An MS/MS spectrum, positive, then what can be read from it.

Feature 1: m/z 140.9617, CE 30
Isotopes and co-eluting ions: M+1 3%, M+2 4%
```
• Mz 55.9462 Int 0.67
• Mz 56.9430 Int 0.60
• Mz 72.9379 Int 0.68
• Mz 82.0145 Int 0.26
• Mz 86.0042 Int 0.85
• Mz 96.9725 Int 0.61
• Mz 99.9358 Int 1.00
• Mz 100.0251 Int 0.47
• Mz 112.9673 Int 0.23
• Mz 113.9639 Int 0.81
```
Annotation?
Likely inorganic or metal-containing ion. RT 445 s.

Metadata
MS platform: Thermo Q Exactive Orbitrap
Run type: pooled QC
Method: positive mode, reversed phase
This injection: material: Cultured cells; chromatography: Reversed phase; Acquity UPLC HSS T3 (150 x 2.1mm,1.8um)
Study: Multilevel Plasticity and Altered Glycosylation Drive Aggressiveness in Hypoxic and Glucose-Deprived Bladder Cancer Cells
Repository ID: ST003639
